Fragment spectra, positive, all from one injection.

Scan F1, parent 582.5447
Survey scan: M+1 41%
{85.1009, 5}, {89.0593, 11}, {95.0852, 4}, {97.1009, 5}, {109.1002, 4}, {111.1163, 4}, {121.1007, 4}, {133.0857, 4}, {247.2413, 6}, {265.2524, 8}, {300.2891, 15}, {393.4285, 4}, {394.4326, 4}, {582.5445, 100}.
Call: Tentative composition C36H72NO4+. Estimated probability 0.67. Eluted at 3.4 min. Collision energy 35.

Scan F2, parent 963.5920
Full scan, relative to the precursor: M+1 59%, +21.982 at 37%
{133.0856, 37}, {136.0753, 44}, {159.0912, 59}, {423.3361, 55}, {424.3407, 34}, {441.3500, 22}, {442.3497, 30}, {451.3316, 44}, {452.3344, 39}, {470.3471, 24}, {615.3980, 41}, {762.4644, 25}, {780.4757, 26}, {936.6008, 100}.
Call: Small ions: 159.0912 C10H11N2+, 136.0753 C8H10NO+. Commonly read as 159.0912 (tryptophan immonium), 136.0753 (tyrosine immonium), though other structures fit. Eluted at 3.4 min. Collision energy 35.

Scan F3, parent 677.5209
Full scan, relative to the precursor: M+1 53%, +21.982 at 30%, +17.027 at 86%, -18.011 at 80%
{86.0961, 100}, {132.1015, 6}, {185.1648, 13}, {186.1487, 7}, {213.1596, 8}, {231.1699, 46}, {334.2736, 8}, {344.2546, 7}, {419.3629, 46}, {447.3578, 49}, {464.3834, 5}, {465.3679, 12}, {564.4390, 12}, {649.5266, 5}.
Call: Small ions: 132.1015 C6H14NO2+, 86.0961 C5H12N+. Commonly read as 86.0961 (leucine or isoleucine immonium), though other structures fit. Eluted at 3.5 min. Collision energy 35.

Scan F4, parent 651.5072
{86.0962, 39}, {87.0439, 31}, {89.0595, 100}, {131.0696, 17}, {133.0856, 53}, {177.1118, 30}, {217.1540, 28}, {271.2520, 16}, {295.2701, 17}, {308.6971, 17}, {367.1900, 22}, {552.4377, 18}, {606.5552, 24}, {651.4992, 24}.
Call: Small ions: 131.0696 C6H11O3+, 89.0595 C4H9O2+, 87.0439 C4H7O2+, 86.0962 C5H12N+. Commonly read as 89.0595 (polyethylene glycol unit), 86.0962 (leucine or isoleucine immonium), though other structures fit. The spectrum may be mixed. Eluted at 3.5 min. Collision energy 35.

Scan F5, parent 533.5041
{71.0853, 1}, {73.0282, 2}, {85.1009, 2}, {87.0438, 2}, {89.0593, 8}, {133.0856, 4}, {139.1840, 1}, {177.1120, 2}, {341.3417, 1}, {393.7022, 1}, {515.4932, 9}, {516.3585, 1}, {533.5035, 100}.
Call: Losses from the precursor: H2O to 515.4932. Tentative composition C34H65N2O2+. This scan alone may not settle the call. Estimated probability 0.75. The spectrum may be mixed. Eluted at 3.5 min. Collision energy 35.

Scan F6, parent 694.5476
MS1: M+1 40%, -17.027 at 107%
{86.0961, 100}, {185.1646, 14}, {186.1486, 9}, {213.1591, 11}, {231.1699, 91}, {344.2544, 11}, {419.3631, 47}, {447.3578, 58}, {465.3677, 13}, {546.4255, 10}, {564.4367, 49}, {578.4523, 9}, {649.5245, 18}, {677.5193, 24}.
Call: Losses from the precursor: NH3 to 677.5193, CH3NO to 649.5245. Small ions: 86.0961 C5H12N+. Commonly read as 86.0961 (leucine or isoleucine immonium), though other structures fit. Tentative formulas, best first: C41H73N3NaO4+ 0.08. Eluted at 3.5 min. Collision energy 35.

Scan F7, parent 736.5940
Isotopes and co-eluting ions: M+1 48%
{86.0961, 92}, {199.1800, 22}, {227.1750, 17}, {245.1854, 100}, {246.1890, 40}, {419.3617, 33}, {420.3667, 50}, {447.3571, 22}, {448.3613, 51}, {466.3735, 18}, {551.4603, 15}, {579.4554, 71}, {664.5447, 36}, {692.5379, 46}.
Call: Small ions: 86.0961 C5H12N+. Commonly read as 86.0961 (leucine or isoleucine immonium), though other structures fit. Eluted at 3.5 min. Collision energy 35.

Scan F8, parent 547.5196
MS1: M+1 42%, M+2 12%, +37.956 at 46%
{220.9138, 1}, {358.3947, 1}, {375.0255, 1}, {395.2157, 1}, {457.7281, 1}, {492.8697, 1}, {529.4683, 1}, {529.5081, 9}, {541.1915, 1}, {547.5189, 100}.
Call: Losses from the precursor: H2O to 529.5081. Tentative composition C35H67N2O2+. This scan alone may not settle the call. Estimated probability 0.74. Eluted at 3.5 min. Collision energy 35.

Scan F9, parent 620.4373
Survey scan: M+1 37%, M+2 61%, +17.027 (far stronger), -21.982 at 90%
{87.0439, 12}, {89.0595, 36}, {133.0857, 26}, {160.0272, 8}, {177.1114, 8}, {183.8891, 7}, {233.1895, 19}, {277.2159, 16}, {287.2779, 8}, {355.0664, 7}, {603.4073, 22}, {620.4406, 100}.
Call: Small ions: 89.0595 C4H9O2+, 87.0439 C4H7O2+. Commonly read as 89.0595 (polyethylene glycol unit), though other structures fit. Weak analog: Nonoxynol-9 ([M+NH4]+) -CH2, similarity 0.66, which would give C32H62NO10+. Eluted at 3.5 min. Collision energy 35.

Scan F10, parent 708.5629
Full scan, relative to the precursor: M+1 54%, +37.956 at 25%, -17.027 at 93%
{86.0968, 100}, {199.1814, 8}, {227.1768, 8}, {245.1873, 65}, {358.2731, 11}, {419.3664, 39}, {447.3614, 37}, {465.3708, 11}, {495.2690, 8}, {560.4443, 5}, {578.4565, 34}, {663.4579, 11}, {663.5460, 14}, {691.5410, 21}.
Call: Tentative composition C39H74N5O6+. This ion alone may not settle the call. Estimated probability 0.75. Eluted at 3.5 min. Collision energy 35.

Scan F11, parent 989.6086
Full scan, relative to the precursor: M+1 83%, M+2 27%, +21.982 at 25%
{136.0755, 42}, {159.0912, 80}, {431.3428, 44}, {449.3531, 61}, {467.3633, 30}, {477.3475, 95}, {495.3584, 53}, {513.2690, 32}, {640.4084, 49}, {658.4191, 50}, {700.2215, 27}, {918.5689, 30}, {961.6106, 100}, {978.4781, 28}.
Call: Losses from the precursor: CO to 961.6106. Small ions: 159.0912 C10H11N2+, 136.0755 C8H10NO+. Commonly read as 159.0912 (tryptophan immonium), 136.0755 (tyrosine immonium), though other structures fit. Eluted at 3.5 min. Collision energy 35.

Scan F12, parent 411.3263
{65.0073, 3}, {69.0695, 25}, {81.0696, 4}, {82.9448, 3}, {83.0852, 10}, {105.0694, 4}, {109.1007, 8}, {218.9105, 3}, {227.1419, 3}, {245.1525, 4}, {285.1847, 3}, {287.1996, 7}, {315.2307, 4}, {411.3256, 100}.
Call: Small ions: 109.1007 C8H13+, 105.0694 C8H9+, 83.0852 C6H11+, 81.0696 C6H9+, 69.0695 C5H9+. Tentative formulas, best first: C28H43O2+ 0.48. Eluted at 3.5 min. Collision energy 35.

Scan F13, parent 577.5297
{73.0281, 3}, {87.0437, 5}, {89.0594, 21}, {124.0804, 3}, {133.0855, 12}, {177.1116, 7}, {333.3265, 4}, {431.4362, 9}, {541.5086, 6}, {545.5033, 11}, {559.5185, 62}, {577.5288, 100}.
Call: Losses from the precursor: H2O to 559.5185. Tentative composition C36H69N2O3+. This ion alone may not settle the call. Estimated probability 0.76. The spectrum may be mixed. Eluted at 3.5 min. Collision energy 35.

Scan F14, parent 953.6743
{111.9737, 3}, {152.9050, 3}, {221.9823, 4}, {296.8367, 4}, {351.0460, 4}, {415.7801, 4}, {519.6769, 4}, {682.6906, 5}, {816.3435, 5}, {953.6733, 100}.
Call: Tentative composition C48H98NaO16+. This ion alone may not settle the call. Eluted at 3.5 min. Collision energy 35.

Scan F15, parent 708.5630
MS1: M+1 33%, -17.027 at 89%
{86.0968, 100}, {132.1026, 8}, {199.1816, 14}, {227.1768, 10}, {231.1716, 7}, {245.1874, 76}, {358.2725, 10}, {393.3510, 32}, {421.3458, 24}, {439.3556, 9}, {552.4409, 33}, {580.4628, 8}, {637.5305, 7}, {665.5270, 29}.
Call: Tentative composition C39H74N5O6+. This ion alone may not settle the call. Estimated probability 0.75. Eluted at 3.5 min. Collision energy 35.

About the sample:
Species: Homo sapiens
Instrument: Obitrap ID-X Tribrid
This injection: time: 219 days post-mortem; decomposition stage: Skeletonised; material: tibial bone; method: reversed-phase C18, positive ESI, lipidomics; clinical group: deceased body donor
Project: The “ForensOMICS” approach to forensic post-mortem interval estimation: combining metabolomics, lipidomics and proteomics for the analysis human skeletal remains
